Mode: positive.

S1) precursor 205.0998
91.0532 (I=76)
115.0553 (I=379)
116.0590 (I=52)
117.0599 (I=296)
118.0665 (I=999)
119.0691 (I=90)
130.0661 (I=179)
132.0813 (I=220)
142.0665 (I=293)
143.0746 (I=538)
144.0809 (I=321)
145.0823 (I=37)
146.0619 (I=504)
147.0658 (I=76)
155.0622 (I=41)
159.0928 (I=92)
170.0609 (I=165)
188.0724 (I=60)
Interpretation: Likely formula C11H12N2O2 ([M+H]+, ion C11H13N2O2+). Likely class: Indoles and derivatives. Retention time: 1.1 min.
Candidates for C11H12N2O2 [M+H]+, with the chance of each: 0.16 Tryptophan, NC(Cc1c[nH]c2ccccc12)C(=O)O; 0.84 something else

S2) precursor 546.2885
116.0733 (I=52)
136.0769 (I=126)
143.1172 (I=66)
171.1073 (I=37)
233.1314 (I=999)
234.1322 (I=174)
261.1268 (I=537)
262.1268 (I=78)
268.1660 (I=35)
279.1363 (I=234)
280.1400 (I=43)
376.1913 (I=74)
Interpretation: [M+H]+ of C27H39N5O7; a weak lead is CC(N)C(=O)NC(C(=O)N1CCCC1C(=O)NC(Cc1ccc(O)cc1)C(=O)N1CCCC1C(=O)O)C(C)C or something close to it. Likely class: Polypeptides. Retention time: 2.6 min.
Candidates for C27H39N5O7 [M+H]+, with the chance of each: 0.64 CC(N)C(=O)NC(C(=O)N1CCCC1C(=O)NC(Cc1ccc(O)cc1)C(=O)N1CCCC1C(=O)O)C(C)C; 0.36 something else

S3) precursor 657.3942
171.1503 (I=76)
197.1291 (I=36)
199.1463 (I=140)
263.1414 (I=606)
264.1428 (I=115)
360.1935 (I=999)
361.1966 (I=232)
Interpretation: Likely CC(C)C(N)C(=O)NC(C(=O)NC(C(=O)N1CCCC1C(=O)N1CCCC1C(=O)NC(Cc1ccccc1)C(=O)O)C(C)C)C(C)C or a close isomer (C34H52N6O7, [M+H]+). Likely class: Polypeptides. Retention time: 3.6 min.
Candidates for C34H52N6O7 [M+H]+, with the chance of each: 0.72 CC(C)C(N)C(=O)NC(C(=O)NC(C(=O)N1CCCC1C(=O)N1CCCC1C(=O)NC(Cc1ccccc1)C(=O)O)C(C)C)C(C)C; 0.28 something else

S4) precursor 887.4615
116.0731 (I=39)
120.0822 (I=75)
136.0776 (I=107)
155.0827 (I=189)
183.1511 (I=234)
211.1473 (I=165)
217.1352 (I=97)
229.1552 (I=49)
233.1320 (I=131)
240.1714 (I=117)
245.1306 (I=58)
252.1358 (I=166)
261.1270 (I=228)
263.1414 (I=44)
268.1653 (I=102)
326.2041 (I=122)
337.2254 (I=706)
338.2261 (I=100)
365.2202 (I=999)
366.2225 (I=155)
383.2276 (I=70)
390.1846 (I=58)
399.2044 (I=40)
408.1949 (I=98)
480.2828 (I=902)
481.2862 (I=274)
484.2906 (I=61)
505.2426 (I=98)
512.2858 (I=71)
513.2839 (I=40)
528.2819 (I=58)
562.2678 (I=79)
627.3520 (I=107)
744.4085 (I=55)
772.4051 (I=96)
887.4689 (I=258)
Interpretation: Likely formula C46H62N8O10 ([M+H]+, ion C46H63N8O10+). Likely class: Carboxylic acids and derivatives. Retention time: 3.9 min.
Candidates for C46H62N8O10 [M+H]+, with the chance of each: 0.30 CCC(C)C(NC(=O)C1CCCN1C(=O)CNC(=O)C1CCCN1C(=O)C(Cc1ccccc1)NC(=O)C1CCCN1C(=O)C(N)Cc1ccc(O)cc1)C(=O)N1CCCC1C(=O)O; 0.03 CC(C)CC(NC(=O)C1CCCN1C(=O)CNC(=O)C1CCCN1C(=O)C(Cc1ccccc1)NC(=O)C1CCCN1C(=O)C(N)Cc1ccc(O)cc1)C(=O)N1CCCC1C(=O)O (in silico); 0.67 something else

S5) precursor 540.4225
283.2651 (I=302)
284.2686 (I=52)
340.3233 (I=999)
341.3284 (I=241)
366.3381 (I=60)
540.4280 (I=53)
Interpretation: Best ion formula, uncertain: C31H58NO6+. A better scan would help confirm this. Retention time: 8.1 min.
Candidates for C31H57NO6 [M+H]+, with the chance of each: 0.16 CCCCCCCCCCCCCCCC(=O)OCCN1C(C)(C)CC(OC(=O)CCC(=O)O)CC1(C)C (in silico); 0.84 something else

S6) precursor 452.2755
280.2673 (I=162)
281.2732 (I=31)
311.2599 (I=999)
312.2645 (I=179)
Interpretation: Likely formula C21H42NO7P ([M+H]+, ion C21H43NO7P+). Likely class: Glycerophospholipids. Retention time: 6.5 min.

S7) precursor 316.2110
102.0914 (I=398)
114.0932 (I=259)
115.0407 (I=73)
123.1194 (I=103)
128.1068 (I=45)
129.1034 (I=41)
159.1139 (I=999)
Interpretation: Best ion formula, uncertain: C16H30NO5+. The call may need more than this one scan. Some main peaks are unassigned, so the spectrum may be mixed. Retention time: 2.1 min.

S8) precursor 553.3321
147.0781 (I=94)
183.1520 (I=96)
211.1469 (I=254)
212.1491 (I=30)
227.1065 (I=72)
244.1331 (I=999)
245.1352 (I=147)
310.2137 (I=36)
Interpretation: Best ion formula, uncertain: C26H45N6O7+. Retention time: 2.5 min.
Candidates for C26H44N6O7 [M+H]+, with the chance of each: 0.22 CC(C)CC(N)C(=O)N1CCCC1C(=O)NC(C(=O)N1CCCC1C(=O)NC(CCC(N)=O)C(=O)O)C(C)C; 0.78 something else

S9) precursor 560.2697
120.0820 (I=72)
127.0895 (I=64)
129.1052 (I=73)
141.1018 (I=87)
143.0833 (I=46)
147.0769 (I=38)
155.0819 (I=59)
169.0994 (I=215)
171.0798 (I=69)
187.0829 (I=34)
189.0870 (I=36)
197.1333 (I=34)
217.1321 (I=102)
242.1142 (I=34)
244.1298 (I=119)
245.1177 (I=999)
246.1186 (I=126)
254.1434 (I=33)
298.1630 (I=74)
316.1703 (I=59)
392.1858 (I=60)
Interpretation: Likely CC(N)C(=O)N1CCCC1C(=O)NC(Cc1ccccc1)C(=O)N1CCCC1C(=O)NC(CCC(=O)O)C(=O)O or a close isomer (C27H37N5O8, [M+H]+). Retention time: 2.7 min.
Candidates for C27H37N5O8 [M+H]+, with the chance of each: 0.74 CC(N)C(=O)N1CCCC1C(=O)NC(Cc1ccccc1)C(=O)N1CCCC1C(=O)NC(CCC(=O)O)C(=O)O; 0.26 something else

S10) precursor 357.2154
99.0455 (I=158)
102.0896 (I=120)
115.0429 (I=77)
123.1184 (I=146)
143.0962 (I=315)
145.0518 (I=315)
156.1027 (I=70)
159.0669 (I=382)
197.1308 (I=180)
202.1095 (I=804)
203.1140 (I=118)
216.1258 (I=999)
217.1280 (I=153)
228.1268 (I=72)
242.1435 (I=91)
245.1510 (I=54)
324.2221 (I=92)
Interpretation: Likely magnesium adduct ion: MgC17H34N2O2Cl+. Retention time: 3.4 min.

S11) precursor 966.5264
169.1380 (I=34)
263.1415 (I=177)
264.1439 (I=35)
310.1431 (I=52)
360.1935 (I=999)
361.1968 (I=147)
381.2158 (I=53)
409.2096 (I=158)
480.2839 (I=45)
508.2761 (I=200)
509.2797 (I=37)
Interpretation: Best ion formula, uncertain: C48H72N9O12+. A better scan would help confirm this. Retention time: 4.2 min.

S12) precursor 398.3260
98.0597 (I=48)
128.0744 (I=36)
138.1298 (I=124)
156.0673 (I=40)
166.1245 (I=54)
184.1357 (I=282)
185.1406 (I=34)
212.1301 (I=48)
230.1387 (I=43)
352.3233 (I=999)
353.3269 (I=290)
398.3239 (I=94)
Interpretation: Best ion formula, uncertain: C23H44NO4+. Retention time: 7.2 min.

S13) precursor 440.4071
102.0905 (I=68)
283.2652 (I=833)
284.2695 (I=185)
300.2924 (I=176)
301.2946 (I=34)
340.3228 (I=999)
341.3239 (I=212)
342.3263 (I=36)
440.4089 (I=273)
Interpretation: Likely formula C27H53NO3 ([M+H]+, ion C27H54NO3+). Retention time: 7.9 min.
Candidates for C27H53NO3 [M+H]+, with the chance of each: 0.22 CCCCCCCCCCCCCCCC(=O)OCCN1C(C)(C)CC(O)CC1(C)C (in silico); 0.78 something else

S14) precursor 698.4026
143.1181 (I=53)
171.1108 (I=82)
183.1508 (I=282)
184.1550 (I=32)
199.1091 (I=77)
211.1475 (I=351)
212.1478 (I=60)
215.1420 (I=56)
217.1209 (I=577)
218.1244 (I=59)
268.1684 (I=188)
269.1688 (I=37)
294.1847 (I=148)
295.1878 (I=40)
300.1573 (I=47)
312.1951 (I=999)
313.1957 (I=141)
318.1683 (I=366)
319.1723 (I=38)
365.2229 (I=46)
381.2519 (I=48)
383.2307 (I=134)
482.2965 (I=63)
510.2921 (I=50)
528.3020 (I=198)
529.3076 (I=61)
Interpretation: Likely formula C32H55N7O10 ([M+H]+, ion C32H56N7O10+). A better scan would help confirm this. Retention time: 2.5 min.

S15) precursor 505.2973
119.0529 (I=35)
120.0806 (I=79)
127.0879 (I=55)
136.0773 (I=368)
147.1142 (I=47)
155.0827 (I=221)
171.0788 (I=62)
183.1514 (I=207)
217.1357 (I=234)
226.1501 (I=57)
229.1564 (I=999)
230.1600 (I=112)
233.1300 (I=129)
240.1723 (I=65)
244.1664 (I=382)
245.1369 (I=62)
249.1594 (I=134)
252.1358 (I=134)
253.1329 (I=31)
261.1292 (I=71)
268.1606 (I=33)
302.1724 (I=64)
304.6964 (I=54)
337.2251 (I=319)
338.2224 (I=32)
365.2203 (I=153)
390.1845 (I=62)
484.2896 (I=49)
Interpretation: Likely formula C26H40N4O6 ([M+H]+, ion C26H41N4O6+). Retention time: 3.2 min.

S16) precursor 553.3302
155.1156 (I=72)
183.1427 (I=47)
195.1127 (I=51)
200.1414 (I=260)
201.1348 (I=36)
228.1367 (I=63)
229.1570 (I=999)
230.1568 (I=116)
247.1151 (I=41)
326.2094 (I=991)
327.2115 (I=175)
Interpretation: [M+H]+ of C26H44N6O7; a weak lead is CCC(C)C(NC(=O)C(N)CC(N)=O)C(=O)N1CCCC1C(=O)N1CCCC1C(=O)NC(CC(C)C)C(=O)O or something close to it. Likely class: Polypeptides. Retention time: 3.1 min.
Candidates for C26H44N6O7 [M+H]+, with the chance of each: 0.08 CCC(C)C(NC(=O)C(N)CC(N)=O)C(=O)N1CCCC1C(=O)N1CCCC1C(=O)NC(CC(C)C)C(=O)O; 0.07 CC(C)CC(NC(=O)C1CCCN1C(=O)C1CCCN1C(=O)C(NC(=O)C(N)CCC(N)=O)C(C)C)C(=O)O (in silico); 0.04 CCC(C)C(NC(=O)C1CCCN1C(=O)C1CCCN1C(=O)C(NC(=O)C(N)CC(N)=O)C(C)CC)C(=O)O (in silico); 0.81 something else

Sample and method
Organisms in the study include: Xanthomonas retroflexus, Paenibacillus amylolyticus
Instrument: microTOF LC
Study design: Two co-isolated soil bacteria, Xanthomonas retroflexus and Paenibacillus amylolyticus, were spotted on agar alone or side by side. Agar plugs across the colonies and the interaction zone were extracted and analysed by LC-MS/MS metabolomics at 24 and 48 hours to see how the interaction changes the local chemistry.
Run details: medium: 50% tryptic soy agar; time: 24 h; extract: pooled methanol, butanol and ethyl acetate
Data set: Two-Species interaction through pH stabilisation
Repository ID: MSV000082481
